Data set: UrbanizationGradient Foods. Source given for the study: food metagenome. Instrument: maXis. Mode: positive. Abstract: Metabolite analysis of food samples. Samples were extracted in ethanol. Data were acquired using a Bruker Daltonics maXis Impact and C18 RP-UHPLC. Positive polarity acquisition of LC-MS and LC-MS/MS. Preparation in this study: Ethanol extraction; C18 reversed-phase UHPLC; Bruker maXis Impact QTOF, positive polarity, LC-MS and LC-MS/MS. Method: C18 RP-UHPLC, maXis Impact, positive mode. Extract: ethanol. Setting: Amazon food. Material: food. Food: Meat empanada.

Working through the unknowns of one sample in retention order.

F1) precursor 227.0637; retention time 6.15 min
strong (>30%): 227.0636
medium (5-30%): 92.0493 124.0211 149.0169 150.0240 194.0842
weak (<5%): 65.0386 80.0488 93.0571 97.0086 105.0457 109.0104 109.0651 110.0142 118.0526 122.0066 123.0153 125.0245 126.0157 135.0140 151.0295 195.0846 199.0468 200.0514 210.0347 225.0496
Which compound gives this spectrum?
Mass differences fit C6H6 to 149.0169. Tentatively N-phenyl-1,3-benzothiazol-2-amine, c1ccc(Nc2nc3ccccc3s2)cc1 (C13H10N2S, [M+H]+). Likely class: Benzothiazoles.
Ranked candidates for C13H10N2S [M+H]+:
N-phenyl-1,3-benzothiazol-2-amine, c1ccc(Nc2nc3ccccc3s2)cc1 (0.56)
something else (0.44)

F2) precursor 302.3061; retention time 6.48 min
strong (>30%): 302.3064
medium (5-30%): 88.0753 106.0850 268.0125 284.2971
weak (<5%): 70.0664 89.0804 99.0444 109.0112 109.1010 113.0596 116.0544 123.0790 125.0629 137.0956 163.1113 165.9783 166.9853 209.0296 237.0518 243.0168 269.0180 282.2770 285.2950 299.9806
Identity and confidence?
Ion formula probably C18H40NO2+.

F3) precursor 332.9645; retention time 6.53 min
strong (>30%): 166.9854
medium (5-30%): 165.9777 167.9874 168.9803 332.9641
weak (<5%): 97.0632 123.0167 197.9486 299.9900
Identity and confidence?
Reads as inorganic or metal-containing ion.

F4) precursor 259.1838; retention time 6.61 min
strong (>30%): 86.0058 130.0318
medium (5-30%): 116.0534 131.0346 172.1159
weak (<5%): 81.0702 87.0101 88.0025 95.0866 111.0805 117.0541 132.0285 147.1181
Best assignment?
Ion C13H27N2OS+, likely [M+H]+ of C13H26N2OS; structure open.
Ranked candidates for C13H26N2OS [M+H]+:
CCCCN(CCCC)C(=S)N1CCOCC1 (in silico) (0.21)
something else (0.79)

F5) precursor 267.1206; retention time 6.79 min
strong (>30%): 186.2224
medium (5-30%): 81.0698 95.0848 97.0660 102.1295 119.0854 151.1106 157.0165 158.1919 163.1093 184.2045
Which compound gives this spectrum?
Ion formula probably C12H20NaO5+. This spectrum alone may not be enough to confirm it. Some main peaks are unassigned, so the spectrum may be mixed.

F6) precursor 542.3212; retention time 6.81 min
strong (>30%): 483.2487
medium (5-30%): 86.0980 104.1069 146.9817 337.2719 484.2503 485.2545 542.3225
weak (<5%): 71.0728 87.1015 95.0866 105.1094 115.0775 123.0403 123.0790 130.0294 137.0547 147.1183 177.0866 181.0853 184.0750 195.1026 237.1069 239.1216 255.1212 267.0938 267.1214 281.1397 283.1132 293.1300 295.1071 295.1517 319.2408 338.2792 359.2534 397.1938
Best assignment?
Mass differences fit C3H9N to 483.2487. Ion C26H50NNaO7P+, likely [M+Na]+ of C26H50NO7P; structure open.

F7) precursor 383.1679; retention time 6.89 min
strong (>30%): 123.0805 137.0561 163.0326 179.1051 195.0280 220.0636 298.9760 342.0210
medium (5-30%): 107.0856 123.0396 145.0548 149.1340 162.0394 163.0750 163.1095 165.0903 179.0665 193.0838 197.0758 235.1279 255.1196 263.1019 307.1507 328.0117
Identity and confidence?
By mass alone: 107.0856 C8H11+. Formula: undetermined. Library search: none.

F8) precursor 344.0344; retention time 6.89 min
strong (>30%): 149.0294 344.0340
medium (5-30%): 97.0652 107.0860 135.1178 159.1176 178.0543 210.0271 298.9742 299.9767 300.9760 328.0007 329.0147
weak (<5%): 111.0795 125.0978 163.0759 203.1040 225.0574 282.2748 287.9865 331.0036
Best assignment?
By mass alone: 107.0860 C8H11+, 97.0652 C6H9O+. Formula: undetermined. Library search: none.

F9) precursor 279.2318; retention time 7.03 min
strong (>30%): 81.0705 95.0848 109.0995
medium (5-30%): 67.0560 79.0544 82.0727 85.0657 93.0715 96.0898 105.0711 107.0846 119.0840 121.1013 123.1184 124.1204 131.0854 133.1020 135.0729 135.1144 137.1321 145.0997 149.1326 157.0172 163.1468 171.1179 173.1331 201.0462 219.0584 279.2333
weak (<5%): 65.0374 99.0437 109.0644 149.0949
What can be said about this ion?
Composition C18H31O2+; not identified further. This scan alone may not settle the call.

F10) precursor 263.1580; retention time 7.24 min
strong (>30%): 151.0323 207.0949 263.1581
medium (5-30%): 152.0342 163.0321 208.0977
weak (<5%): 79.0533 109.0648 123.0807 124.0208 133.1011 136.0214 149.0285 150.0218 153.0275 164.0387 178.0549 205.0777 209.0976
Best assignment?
Mass differences fit C4H8 to 207.0949. Tentatively N,N-dibutyl-1,3-benzothiazol-2-amine, CCCCN(CCCC)c1nc2ccccc2s1 (C15H22N2S, [M+H]+).
Ranked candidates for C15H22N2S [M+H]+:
N,N-dibutyl-1,3-benzothiazol-2-amine, CCCCN(CCCC)c1nc2ccccc2s1 (0.52)
N,N-bis(2-methylpropyl)-1,3-benzothiazol-2-amine, CC(C)CN(CC(C)C)c1nc2ccccc2s1 (0.04)
something else (0.44)

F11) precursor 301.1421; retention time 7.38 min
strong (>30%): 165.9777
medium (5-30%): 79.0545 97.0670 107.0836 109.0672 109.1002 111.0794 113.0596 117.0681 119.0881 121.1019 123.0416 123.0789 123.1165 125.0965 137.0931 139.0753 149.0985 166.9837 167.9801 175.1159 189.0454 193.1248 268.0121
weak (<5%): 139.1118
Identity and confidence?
Ion formula probably C16H22NaO4+. This ion alone may not settle the call. Some main peaks are unassigned, so the spectrum may be mixed.

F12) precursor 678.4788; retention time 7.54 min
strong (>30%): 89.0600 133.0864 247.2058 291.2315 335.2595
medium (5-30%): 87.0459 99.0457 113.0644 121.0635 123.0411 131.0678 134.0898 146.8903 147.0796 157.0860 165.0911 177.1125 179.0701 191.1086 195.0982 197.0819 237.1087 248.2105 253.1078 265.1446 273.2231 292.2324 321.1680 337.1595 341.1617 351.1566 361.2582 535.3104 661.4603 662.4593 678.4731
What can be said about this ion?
Ion formula probably C35H68NO11+.

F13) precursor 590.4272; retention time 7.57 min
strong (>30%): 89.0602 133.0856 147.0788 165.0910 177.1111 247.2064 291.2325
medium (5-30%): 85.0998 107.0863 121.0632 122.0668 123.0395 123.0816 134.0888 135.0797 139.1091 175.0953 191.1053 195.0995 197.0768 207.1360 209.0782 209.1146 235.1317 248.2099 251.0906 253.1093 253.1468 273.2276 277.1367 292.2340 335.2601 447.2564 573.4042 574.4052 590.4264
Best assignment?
Tentatively CCCCCCCCCc1ccc(OCCOCCOCCOCCOCCOCCOCCOCCO)cc1 or a related isomer (C31H56O9, [M+NH4]+).
Ranked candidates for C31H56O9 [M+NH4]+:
CCCCCCCCCc1ccc(OCCOCCOCCOCCOCCOCCOCCOCCO)cc1 (0.29)
CCCCCCC(C)(C)c1ccc(OCCOCCOCCOCCOCCOCCOCCOCCO)cc1 (0.20)
something else (0.51)

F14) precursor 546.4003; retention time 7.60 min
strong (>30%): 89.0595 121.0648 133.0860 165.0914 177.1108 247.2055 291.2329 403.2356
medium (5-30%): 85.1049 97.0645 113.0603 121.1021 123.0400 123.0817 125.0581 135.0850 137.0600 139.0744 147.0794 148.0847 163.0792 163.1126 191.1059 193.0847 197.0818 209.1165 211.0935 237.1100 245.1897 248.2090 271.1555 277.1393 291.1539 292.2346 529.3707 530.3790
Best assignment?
Mass differences fit NH3 to 529.3707. Ion C29H56NO8+, likely [M+NH4]+ of C29H52O8; structure open. Likely class: Phenol ethers.
Ranked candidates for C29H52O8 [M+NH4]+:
CCCCCCCCCc1ccc(OCCOCCOCCOCCOCCOCCOCCO)cc1 (0.43)
CCCCCCCCCc1ccccc1OCCOCCOCCOCCOCCOCCOCCO (0.04)
something else (0.53)

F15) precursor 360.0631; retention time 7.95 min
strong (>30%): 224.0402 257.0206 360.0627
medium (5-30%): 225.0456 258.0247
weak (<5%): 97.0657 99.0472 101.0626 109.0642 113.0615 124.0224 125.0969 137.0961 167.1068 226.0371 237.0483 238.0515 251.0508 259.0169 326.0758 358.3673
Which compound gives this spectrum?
Ion formula probably C20H14N3S2+.

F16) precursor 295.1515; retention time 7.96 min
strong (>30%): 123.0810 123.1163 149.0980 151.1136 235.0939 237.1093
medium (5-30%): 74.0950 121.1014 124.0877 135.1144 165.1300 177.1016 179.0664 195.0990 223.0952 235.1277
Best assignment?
By mass alone: 123.1163 C9H15+, 121.1014 C9H13+. Formula: undetermined. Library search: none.
